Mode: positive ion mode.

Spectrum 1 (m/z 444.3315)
89.061 / 549
121.065 / 1113 = C8H9O+
133.086 / 751
165.093 / 750 = C10H13O2+
177.109 / 474
209.115 / 536
227.133 / 395
233.189 / 669 = C16H25O+ from *CCOc1ccc(C(C)(C)CC(C)(C)C)cc1
277.215 / 1082
315.181 / 5586 = C16H27O6+ from *c1ccc(OCCOCCOCCOCCOCCO)cc1
427.304 / 8892 = C24H43O6+ (loss of NH3)
444.331 / 10000 = C24H46NO6+ precursor
Likely CC(C)(C)CC(C)(C)c1ccc(OCCOCCOCCOCCOCCO)cc1 (C24H42O6, [M+NH4]+). Estimated probability 0.74. tR 1.2 min.
Ranked candidates for C24H42O6 [M+NH4]+: CC(C)(C)CC(C)(C)c1ccc(OCCOCCOCCOCCOCCO)cc1: 0.74 | CCCCCC(C)(C)c1ccc(OCCOCCOCCOCCOCCO)cc1: 0.05 | none of these: 0.21

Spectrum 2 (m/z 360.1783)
105.034 / 2339 = C7H5O+
163.076 / 10000 = C10H11O2+
343.154 / 1503 = C20H23O5+ (loss of NH3)
[M+NH4]+ of C20H22O5; a weak lead is Di(propylene glycol) dibenzoate, CC(COCC(C)OC(=O)c1ccccc1)OC(=O)c1ccccc1 or something close to it. Estimated probability 0.58. tR 1.0 min.
Ranked candidates for C20H22O5 [M+NH4]+: Di(propylene glycol) dibenzoate, CC(COCC(C)OC(=O)c1ccccc1)OC(=O)c1ccccc1: 0.40 | 3-(3-benzoyloxypropoxy)propyl benzoate, O=C(OCCCOCCCOC(=O)c1ccccc1)c1ccccc1: 0.08 | 2-(2-benzoyloxypropoxy)propyl benzoate, CC(COC(=O)c1ccccc1)OCC(C)OC(=O)c1ccccc1: 0.04 | 2-(1-benzoyloxypropan-2-yloxy)propyl benzoate, CC(COC(=O)c1ccccc1)OC(C)COC(=O)c1ccccc1: 0.03 | none of these: 0.45

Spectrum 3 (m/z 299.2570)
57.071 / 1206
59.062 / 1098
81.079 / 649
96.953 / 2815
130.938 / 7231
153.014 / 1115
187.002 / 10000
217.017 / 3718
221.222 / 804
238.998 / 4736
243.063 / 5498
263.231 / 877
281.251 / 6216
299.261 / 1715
Best ion formula, uncertain: C18H35O3+. Some main peaks are unassigned, so the spectrum may be mixed. tR 1.1 min.

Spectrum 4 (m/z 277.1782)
98.976 / 1305
131.087 / 795 = C10H11+
157.019 / 1056
158.015 / 897
159.082 / 811
161.094 / 767
165.054 / 843 = C9H9O3+
177.090 / 796 = C11H13O2+
179.107 / 1240 = C11H15O2+ (loss of C6H10O)
201.132 / 757
217.010 / 682
221.118 / 3174 = C13H17O3+ (loss of C4H8)
235.169 / 5308 = C15H23O2+ (loss of C2H2O)
277.180 / 10000 = C17H25O3+ precursor
Likely formula C17H24O3 ([M+H]+, ion C17H25O3+). Estimated probability 0.90. tR 1.1 min.

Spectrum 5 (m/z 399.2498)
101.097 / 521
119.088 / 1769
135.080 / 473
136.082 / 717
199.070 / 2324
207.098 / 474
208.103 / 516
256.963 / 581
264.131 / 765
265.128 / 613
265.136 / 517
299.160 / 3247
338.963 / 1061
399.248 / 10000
Low-mass fragments fit 101.097 C6H13O+. No confident formula. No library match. tR 1.2 min.

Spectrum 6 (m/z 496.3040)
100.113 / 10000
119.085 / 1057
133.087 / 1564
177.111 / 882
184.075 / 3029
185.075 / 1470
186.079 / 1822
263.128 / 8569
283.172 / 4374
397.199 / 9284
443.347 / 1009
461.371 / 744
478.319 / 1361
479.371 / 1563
Low-mass fragments fit 100.113 C6H14N+. No confident formula. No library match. tR 1.2 min.

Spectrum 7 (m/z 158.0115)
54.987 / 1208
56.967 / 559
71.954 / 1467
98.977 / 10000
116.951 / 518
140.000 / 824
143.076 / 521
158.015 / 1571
Reads as inorganic or metal-containing ion. Estimated probability 0.80. tR 1.3 min.

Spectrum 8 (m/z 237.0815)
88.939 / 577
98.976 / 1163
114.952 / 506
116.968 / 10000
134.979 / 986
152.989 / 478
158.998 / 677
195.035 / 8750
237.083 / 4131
Probably not a sample metabolite as such: calcium adduct ion, CaC8H21O3S+. Estimated probability 0.93. tR 1.0 min.

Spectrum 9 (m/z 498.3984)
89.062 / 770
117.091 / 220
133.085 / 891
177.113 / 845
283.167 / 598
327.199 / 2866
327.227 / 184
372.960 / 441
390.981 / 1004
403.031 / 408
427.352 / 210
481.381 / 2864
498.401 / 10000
Best ion formula, uncertain: C25H56NO8+. A better scan would help confirm this. tR 1.4 min.

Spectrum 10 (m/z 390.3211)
263.239 / 410 = C18H31O+
281.247 / 1659 = C18H33O2+
299.258 / 421 = C18H35O3+ (loss of C3H9NO2)
355.284 / 10000 = C21H39O4+ (loss of H2O + NH3)
373.295 / 1438 = C21H41O5+ (loss of NH3)
390.318 / 451 = C21H44NO5+ precursor
Likely formula C21H40O5 ([M+NH4]+, ion C21H44NO5+). Estimated probability 0.99. tR 1.3 min.

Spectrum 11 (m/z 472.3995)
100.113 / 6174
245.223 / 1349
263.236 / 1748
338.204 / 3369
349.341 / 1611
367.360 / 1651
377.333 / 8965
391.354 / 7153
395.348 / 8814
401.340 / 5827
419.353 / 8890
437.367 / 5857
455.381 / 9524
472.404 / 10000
Best ion formula, uncertain: C27H54NO5+. A better scan would help confirm this. tR 1.3 min.

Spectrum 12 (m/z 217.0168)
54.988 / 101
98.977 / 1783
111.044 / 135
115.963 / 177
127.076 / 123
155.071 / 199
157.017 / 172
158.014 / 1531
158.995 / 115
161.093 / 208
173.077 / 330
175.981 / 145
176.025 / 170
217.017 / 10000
Probably not a sample metabolite as such: iron adduct ion, FeC10H11NO+. Estimated probability 0.55. tR 1.0 min.

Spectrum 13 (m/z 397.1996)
83.051 / 272
101.024 / 259 = C4H5O3+
107.087 / 735 = C8H11+
119.086 / 5527 = C9H11+
129.056 / 337 = C6H9O3+
133.065 / 927 = C9H9O+
135.081 / 2214 = C9H11O+
149.096 / 268 = C10H13O+
171.117 / 252 = C13H15+
199.112 / 392 = C14H15O+
207.101 / 1672 = C12H15O3+
217.124 / 240 = C14H17O2+
263.127 / 5698 = C15H19O4+
397.201 / 10000 = C24H29O5+ precursor
Best ion formula, uncertain: C24H29O5+. Estimated probability 0.58. tR 1.2 min.
Ranked candidates for C24H30O6 [M+H-H2O]+: Dimethyldibenzylidene sorbitol, Cc1ccc(C2OC3COC(c4ccc(C)c(C)c4)OC3C(C(O)CO)O2)cc1C: 0.10 | Cc1cc(C)cc(C2OC3COC(c4cc(C)cc(C)c4)OC3C(C(O)CO)O2)c1: 0.03 | none of these: 0.87

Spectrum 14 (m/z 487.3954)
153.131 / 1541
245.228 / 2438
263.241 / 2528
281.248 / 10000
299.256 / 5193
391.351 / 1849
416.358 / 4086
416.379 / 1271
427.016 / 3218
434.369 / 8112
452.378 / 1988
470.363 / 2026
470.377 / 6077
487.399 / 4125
Best ion formula, uncertain: C28H55O6+. A better scan would help confirm this. tR 1.2 min.

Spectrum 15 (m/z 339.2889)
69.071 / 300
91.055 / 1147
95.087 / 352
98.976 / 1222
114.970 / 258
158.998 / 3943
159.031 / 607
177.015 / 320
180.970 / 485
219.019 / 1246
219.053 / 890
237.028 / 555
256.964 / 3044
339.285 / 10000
Low-mass fragments fit 95.087 C7H11+, 91.055 C7H7+, 69.071 C5H9+. Often a marker: 91.055 (benzyl or tropylium); isomers are possible. No confident formula. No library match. tR 1.3 min.

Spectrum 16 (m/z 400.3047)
89.061 / 551
121.067 / 1622
133.086 / 513
165.091 / 1613 = C10H13O2+
177.113 / 442
199.072 / 759
209.117 / 759 = C12H17O3+
271.153 / 10000 = C14H23O5+
299.167 / 518
300.161 / 682
383.276 / 9072
400.304 / 6641 = C22H42NO5+ precursor
[M+NH4]+ of C22H38O5; best candidate, uncertain: Triton X-45(n=4), CC(C)(C)CC(C)(C)c1ccc(OCCOCCOCCOCCO)cc1. A better scan would help confirm this. Estimated probability 0.55. tR 1.3 min.
Ranked candidates for C22H38O5 [M+NH4]+: Triton X-45(n=4), CC(C)(C)CC(C)(C)c1ccc(OCCOCCOCCOCCO)cc1: 0.55 | CCCCCC(C)(C)c1ccc(OCCOCCOCCOCCO)cc1: 0.03 | none of these: 0.42

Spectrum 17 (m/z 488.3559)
89.063 / 296
121.066 / 468 = C8H9O+
133.086 / 499
165.092 / 574 = C10H13O2+
177.111 / 258
209.116 / 300 = C12H17O3+
233.190 / 589 = C16H25O+ from *CCOc1ccc(C(C)(C)CC(C)(C)C)cc1
277.219 / 966
359.206 / 3130 = C18H31O7+ from *c1ccc(OCCOCCOCCOCCOCCOCCO)cc1
471.331 / 5840 = C26H47O7+ (loss of NH3)
488.356 / 10000 = C26H50NO7+ precursor
Likely CC(C)(C)CC(C)(C)c1ccc(OCCOCCOCCOCCOCCOCCO)cc1 (C26H46O7, [M+NH4]+). Estimated probability 0.78. tR 1.2 min.
Ranked candidates for C26H46O7 [M+NH4]+: CC(C)(C)CC(C)(C)c1ccc(OCCOCCOCCOCCOCCOCCO)cc1: 0.78 | none of these: 0.22

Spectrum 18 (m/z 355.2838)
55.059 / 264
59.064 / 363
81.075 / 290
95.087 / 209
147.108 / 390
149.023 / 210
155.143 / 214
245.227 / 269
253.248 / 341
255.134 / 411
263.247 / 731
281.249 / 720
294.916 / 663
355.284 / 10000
Best ion formula, uncertain: C21H39O4+. tR 1.2 min.

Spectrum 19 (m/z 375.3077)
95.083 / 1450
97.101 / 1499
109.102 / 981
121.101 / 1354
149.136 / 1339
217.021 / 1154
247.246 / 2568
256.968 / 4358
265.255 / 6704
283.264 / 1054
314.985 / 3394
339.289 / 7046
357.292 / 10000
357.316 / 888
Best ion formula, uncertain: C21H43O5+. This ion alone may not settle the call. tR 1.4 min.

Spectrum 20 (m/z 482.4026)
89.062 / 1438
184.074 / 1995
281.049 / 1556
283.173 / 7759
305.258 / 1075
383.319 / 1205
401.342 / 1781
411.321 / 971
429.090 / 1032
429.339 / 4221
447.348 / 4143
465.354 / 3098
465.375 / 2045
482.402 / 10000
Composition C25H56NO7+; not identified further. A better scan would help confirm this. tR 1.2 min.

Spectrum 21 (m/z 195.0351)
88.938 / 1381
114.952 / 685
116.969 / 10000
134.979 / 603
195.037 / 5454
Reads as inorganic or metal-containing ion. Estimated probability 0.80. tR 1.1 min.

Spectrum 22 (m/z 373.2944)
161.137 / 462
245.229 / 943 = C18H29+
253.254 / 797 = C17H33O+
263.236 / 897 = C18H31O+
281.247 / 1604 = C18H33O2+ (loss of C3H8O3)
355.285 / 10000 = C21H39O4+ (loss of H2O)
Tentatively the lipid MG 18:1;O (C21H40O5, [M+H]+). Estimated probability 0.66. tR 1.3 min.

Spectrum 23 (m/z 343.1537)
105.035 / 2981 = C7H5O+
163.076 / 10000 = C10H11O2+
[M+H]+ of C20H22O5; best candidate, uncertain: Di(propylene glycol) dibenzoate, CC(COCC(C)OC(=O)c1ccccc1)OC(=O)c1ccccc1. Estimated probability 0.69. tR 1.0 min.
Ranked candidates for C20H22O5 [M+H]+: Di(propylene glycol) dibenzoate, CC(COCC(C)OC(=O)c1ccccc1)OC(=O)c1ccccc1: 0.69 | 2-(2-benzoyloxypropoxy)propyl benzoate, CC(COC(=O)c1ccccc1)OCC(C)OC(=O)c1ccccc1: 0.09 | 3-(3-benzoyloxypropoxy)propyl benzoate, O=C(OCCCOCCCOC(=O)c1ccccc1)c1ccccc1: 0.08 | 2-(1-benzoyloxypropan-2-yloxy)propyl benzoate, CC(COC(=O)c1ccccc1)OC(C)COC(=O)c1ccccc1: 0.08 | none of these: 0.06

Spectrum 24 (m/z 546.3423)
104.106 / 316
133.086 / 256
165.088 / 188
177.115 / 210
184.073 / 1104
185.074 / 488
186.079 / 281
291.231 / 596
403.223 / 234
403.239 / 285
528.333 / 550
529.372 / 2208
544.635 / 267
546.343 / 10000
Best ion formula, uncertain: C28H51NO7P+. The selected precursor is its M+2 isotope peak. tR 1.4 min.

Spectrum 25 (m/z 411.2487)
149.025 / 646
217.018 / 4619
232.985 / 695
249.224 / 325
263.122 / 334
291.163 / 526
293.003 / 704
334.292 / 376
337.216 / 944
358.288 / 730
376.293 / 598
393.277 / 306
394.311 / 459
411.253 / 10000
Best ion formula, uncertain: C21H40KO5+. This ion alone may not settle the call. tR 1.3 min.

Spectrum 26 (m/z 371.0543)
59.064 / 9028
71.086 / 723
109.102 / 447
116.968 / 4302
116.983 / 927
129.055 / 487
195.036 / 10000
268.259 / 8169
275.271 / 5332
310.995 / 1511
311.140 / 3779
Reads as metal adduct ion. A better scan would help confirm this. Estimated probability 0.68. tR 1.2 min.

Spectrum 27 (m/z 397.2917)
59.065 / 287
107.086 / 400 = C8H11+
119.085 / 2329 = C9H11+
133.065 / 496 = C9H9O+
135.081 / 1068 = C9H11O+
145.101 / 243 = C11H13+
149.020 / 251
149.094 / 293 = C8H14NaO+
157.099 / 325
171.120 / 407
199.115 / 522
207.101 / 1394
263.127 / 1490
397.292 / 10000 = C21H42NaO5+ precursor
Tentatively the lipid MG 18:0;O (C21H42O5, [M+Na]+). This ion alone may not settle the call. Estimated probability 0.61. tR 1.4 min.

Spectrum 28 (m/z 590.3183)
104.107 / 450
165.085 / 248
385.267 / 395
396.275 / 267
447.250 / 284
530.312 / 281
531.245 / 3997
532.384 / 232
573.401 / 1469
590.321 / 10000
Best ion formula, uncertain: C30H50NNaO7P+. A better scan would help confirm this. tR 1.3 min.

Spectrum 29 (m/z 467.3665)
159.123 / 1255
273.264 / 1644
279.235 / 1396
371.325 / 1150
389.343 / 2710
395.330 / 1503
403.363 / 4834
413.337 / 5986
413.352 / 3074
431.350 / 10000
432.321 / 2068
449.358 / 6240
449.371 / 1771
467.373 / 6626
Neutral losses: H2O to 449.358, 2 H2O to 431.350, 3 H2O to 413.337. Low-mass fragments fit 159.123 C6H15N4O+. No confident formula. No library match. tR 1.0 min.

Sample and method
Sample origin: Homo sapiens
Material: fasted plasma
Method: positive mode QTOF
Clinical group: bipolar disorder (type I)
Data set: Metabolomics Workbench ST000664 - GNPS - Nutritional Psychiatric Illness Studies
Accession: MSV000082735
